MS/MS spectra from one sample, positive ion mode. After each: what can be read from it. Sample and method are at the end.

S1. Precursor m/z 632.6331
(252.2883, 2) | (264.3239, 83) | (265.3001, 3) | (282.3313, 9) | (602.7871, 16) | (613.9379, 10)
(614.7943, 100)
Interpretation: Composition C42H82NO2+; not identified further. A better scan would help confirm this. Much of the strong signal is not assigned to this ion. RT 63.9 min.

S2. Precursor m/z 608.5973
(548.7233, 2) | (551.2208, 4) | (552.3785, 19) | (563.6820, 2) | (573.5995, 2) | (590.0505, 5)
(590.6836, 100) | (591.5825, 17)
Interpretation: Composition C39H78NO3+; not identified further. A better scan would help confirm this. Much of the strong signal is not assigned to this ion. RT 63.4 min.

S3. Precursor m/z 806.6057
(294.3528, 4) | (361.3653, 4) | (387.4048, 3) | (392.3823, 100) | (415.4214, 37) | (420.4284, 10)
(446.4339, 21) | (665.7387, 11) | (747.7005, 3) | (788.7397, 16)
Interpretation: Composition C47H85NO7P+; not identified further. A better scan would help confirm this. Much of the strong signal is not assigned to this ion. RT 62.5 min.

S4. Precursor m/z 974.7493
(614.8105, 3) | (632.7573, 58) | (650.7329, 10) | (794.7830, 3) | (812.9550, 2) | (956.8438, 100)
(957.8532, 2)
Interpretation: Best ion formula, uncertain: C54H104NO13+. Another ion of the same compound would help confirm this. Much of the strong signal is not assigned to this ion. RT 62.8 min.

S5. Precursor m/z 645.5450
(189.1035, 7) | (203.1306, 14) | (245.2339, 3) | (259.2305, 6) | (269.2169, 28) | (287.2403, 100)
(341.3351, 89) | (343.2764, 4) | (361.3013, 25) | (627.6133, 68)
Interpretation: Composition C41H73O5+; not identified further. A better scan would help confirm this. Much of the strong signal is not assigned to this ion. RT 62.2 min.

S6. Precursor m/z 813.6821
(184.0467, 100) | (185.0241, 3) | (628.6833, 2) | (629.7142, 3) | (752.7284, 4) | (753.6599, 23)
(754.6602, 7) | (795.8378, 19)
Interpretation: Best ion formula, uncertain: C47H94N2O6P+. A better scan would help confirm this. RT 63.6 min.

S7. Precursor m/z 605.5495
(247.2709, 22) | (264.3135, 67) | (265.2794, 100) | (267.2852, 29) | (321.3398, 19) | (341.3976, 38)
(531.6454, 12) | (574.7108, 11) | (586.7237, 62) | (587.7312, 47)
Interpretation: Composition C39H73O4+; not identified further. A better scan would help confirm this. RT 64.0 min.

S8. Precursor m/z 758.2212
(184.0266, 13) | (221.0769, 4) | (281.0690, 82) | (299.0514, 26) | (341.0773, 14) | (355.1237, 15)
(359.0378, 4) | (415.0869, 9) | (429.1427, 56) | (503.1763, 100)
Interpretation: Likely siloxane background ion. A better scan would help confirm this. Confidence 0.93. RT 63.8 min.

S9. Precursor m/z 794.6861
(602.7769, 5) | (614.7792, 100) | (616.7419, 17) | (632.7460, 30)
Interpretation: Composition C48H92NO7+; not identified further. A better scan would help confirm this. Much of the strong signal is not assigned to this ion. RT 63.8 min.

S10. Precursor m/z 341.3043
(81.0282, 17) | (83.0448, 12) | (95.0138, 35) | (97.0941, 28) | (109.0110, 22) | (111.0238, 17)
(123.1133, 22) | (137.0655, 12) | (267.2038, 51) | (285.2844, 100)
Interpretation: Composition C21H41O3+; not identified further. A better scan would help confirm this. RT 63.9 min.

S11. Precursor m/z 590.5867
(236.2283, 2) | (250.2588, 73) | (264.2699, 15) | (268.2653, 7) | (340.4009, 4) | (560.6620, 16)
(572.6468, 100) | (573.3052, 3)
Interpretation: Best ion formula, uncertain: C39H76NO2+. Much of the strong signal is not assigned to this ion. RT 63.3 min.

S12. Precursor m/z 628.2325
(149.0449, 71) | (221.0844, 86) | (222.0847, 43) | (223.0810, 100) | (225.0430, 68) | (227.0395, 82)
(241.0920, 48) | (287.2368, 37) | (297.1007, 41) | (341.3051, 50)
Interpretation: No confident match or formula. RT 62.2 min.

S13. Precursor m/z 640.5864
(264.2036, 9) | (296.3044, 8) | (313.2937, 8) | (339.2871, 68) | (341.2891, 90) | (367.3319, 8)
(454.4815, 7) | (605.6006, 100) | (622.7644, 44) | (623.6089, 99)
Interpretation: Best ion formula, uncertain: C39H78NO5+. A better scan would help confirm this. Much of the strong signal is not assigned to this ion. RT 63.9 min.

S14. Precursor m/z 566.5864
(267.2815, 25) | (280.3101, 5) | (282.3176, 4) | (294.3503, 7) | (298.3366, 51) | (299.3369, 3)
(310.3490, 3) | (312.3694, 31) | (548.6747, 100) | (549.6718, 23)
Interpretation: Composition C37H76NO2+; not identified further. A better scan would help confirm this. Much of the strong signal is not assigned to this ion. RT 63.2 min.

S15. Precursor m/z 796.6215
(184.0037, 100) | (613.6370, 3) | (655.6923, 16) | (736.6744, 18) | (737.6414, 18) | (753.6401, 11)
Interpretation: Best ion formula, uncertain: C46H87NO7P+. A better scan would help confirm this. Confidence 0.70. RT 63.0 min.

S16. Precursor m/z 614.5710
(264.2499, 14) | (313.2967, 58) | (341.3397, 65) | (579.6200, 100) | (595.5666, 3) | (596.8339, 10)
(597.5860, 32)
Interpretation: Composition C37H76NO5+; not identified further. A better scan would help confirm this. Much of the strong signal is not assigned to this ion. RT 63.7 min.

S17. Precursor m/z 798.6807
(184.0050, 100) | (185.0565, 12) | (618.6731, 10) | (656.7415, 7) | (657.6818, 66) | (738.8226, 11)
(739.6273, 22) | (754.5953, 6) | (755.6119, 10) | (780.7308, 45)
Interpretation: Best ion formula, uncertain: C47H92NO8+. Another ion of the same compound would help confirm this. Much of the strong signal is not assigned to this ion. RT 63.0 min.

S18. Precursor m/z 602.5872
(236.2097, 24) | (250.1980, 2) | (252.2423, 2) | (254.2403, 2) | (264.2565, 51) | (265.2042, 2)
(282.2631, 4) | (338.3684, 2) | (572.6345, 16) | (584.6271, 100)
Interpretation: Composition C40H76NO2+; not identified further. A better scan would help confirm this. Much of the strong signal is not assigned to this ion. RT 62.2 min.

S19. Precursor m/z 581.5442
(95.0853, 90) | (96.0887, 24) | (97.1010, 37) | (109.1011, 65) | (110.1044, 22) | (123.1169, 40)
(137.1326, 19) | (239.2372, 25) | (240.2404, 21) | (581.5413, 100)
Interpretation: Low-mass fragments fit 137.1326 C10H17+, 123.1169 C9H15+, 109.1011 C8H13+, 97.1010 C7H13+, 95.0853 C7H11+. RT 63.9 min.

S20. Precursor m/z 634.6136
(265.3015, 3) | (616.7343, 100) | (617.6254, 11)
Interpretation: Likely inorganic or metal-containing ion. Confidence 0.80. RT 63.3 min.

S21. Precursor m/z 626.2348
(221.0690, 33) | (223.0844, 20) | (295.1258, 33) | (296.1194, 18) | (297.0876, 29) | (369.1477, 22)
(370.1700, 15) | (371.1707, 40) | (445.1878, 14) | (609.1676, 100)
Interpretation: Likely siloxane background ion. A better scan would help confirm this. Confidence 0.93. RT 62.2 min.

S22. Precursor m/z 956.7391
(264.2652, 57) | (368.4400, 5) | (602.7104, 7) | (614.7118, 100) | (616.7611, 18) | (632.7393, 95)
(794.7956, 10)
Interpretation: Best ion formula, uncertain: C54H102NO12+. RT 62.9 min.

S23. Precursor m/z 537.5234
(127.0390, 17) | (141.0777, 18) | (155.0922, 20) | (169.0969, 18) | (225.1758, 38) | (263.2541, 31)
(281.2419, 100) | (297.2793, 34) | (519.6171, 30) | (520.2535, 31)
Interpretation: Low-mass fragments fit 155.0922 C6H11N4O+, 127.0390 C6H7O3+. RT 63.8 min.

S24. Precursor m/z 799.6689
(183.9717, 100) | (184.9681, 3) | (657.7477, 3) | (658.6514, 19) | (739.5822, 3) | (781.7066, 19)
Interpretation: Composition C46H92N2O6P+; not identified further. Much of the strong signal is not assigned to this ion. RT 62.4 min.

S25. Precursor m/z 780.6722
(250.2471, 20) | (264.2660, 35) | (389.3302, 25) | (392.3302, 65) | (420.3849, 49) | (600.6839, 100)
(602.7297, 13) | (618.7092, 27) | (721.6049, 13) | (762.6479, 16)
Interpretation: Best ion formula, uncertain: C47H90NO7+. RT 63.0 min.

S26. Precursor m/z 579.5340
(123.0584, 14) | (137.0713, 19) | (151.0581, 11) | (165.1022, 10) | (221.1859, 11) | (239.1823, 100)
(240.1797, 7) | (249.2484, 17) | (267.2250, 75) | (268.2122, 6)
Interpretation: Composition C37H71O4+; not identified further. A better scan would help confirm this. RT 63.8 min.

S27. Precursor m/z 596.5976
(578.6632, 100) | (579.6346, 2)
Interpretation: Best ion formula, uncertain: C38H78NO3+. Much of the strong signal is not assigned to this ion. RT 63.1 min.

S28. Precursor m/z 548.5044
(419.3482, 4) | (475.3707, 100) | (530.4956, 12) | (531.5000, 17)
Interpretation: Best ion formula, uncertain: C35H66NO3+. A better scan would help confirm this. Much of the strong signal is not assigned to this ion. RT 62.8 min.

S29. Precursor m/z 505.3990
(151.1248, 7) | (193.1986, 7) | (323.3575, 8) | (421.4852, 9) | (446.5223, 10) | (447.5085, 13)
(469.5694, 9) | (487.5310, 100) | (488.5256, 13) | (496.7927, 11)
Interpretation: Best ion formula, uncertain: C30H53N2O4+. A better scan would help confirm this. Much of the strong signal is not assigned to this ion. RT 63.3 min.

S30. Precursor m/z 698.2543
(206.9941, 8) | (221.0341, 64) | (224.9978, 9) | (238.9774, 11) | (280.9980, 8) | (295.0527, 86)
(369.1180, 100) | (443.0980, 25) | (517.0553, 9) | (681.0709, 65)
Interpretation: Likely siloxane background ion. A better scan would help confirm this. Confidence 0.93. RT 64.1 min.

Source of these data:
Species: Homo sapiens
Mass spectrometer: LTQ Orbitrap Velos
Preparation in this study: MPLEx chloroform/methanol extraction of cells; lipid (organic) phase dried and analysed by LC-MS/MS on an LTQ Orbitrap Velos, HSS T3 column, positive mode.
Sample metadata: treatment: mock infection (no virus); time: 36 h; method: lipidomics LC-MS/MS, positive mode, HSS T3, LTQ Orbitrap Velos; material: primary lung fibroblasts
Title: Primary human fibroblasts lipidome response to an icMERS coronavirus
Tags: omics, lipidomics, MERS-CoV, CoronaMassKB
